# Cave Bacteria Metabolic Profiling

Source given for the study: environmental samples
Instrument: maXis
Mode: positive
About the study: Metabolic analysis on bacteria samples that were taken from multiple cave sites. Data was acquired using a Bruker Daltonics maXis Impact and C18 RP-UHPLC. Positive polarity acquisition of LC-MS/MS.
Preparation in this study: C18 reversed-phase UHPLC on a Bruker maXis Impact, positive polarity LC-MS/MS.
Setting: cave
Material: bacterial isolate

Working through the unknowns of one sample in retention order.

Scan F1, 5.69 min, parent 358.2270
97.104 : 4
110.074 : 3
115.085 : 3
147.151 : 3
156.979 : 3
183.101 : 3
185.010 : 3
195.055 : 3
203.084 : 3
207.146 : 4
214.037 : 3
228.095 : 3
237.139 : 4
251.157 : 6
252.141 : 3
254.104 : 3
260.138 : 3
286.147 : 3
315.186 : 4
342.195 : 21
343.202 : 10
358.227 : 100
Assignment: Ion formula probably C24H28N3+.

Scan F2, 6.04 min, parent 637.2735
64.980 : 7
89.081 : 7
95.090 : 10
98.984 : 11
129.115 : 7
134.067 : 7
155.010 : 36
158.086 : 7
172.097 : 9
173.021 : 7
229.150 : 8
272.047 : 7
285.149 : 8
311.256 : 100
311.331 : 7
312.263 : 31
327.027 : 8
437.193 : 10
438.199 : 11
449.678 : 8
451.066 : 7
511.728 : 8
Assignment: No annotation.

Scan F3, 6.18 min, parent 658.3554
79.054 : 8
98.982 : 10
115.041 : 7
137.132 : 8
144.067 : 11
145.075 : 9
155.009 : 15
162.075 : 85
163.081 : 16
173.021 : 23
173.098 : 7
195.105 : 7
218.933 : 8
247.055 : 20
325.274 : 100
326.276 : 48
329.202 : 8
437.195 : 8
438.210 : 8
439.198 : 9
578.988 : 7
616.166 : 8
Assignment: No annotation.

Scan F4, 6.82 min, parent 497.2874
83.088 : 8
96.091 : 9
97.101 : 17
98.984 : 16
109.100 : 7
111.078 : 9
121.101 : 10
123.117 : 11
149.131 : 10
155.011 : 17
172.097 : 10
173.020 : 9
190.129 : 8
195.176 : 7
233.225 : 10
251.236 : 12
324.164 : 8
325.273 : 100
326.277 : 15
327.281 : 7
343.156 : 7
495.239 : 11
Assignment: Tentatively the lipid LPG 17:1 (C23H45O9P, [M+H]+). Estimated probability 0.57.
Assigned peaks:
- 97.101 C7H13+
- 98.984 H4O4P+
- 109.100 C8H13+
- 121.101 C9H13+
- 123.117 C9H15+
- 173.020 C3H10O6P+
- 195.176 C13H23O+
- 233.225 C17H29+
- 251.236 C17H31O+
- 325.273 C20H37O3+ (C3H9O6P lost)

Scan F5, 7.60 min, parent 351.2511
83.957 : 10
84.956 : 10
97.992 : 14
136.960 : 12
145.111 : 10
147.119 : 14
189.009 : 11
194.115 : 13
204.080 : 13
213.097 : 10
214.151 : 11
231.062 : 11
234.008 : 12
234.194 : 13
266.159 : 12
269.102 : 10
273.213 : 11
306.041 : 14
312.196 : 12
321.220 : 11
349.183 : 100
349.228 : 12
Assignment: Ion formula probably C19H36NaO4+. Another ion of the same compound would help confirm this. Some main peaks are unassigned, so the spectrum may be mixed.

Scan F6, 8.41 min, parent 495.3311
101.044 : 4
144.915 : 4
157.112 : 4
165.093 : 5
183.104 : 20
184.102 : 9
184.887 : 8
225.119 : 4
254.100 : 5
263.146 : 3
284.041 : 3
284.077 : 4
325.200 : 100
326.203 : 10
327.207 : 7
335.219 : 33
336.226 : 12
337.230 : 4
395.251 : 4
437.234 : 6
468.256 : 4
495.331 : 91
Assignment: Ion formula probably C26H48NaO7+. Another ion of the same compound would help confirm this. Estimated probability 0.67.
Assigned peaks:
- 165.093 C10H13O2+
- 335.219 C18H32NaO4+ (C8H16O3 lost)
- 495.331 precursor

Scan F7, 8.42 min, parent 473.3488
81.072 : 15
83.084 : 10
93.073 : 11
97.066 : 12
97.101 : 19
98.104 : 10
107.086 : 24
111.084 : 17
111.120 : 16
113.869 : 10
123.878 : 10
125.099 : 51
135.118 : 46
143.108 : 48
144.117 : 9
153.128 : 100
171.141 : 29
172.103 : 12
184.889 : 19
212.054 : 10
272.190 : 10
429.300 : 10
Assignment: Ion formula probably C26H49O7+. Estimated probability 0.55.
Assigned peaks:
- 83.084 C6H11+
- 97.066 C6H9O+
- 97.101 C7H13+
- 107.086 C8H11+
- 135.118 C10H15+
- 143.108 C8H15O2+
- 153.128 C10H17O+

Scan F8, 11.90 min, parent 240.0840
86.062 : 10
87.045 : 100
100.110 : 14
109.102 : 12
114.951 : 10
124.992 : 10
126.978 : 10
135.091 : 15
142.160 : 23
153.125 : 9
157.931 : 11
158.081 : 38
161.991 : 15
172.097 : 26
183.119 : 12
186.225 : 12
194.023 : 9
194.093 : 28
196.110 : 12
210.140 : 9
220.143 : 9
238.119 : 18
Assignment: Ion formula probably C9H15NNaO5+. Another ion of the same compound would help confirm this. Estimated probability 0.51.
Assigned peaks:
- 86.062 C4H8NO+ (C5H7NaO4 lost)
- 87.045 C4H7O2+ (C5H8NNaO3 lost)
- 100.110 C6H14N+ (C3HNaO5 lost)
- 109.102 C8H13+ (CH2NNaO5 lost)
- 158.081 C7H12NO3+ (C2H3NaO2 lost)
- 172.097 C8H14NO3+ (CHNaO2 lost)
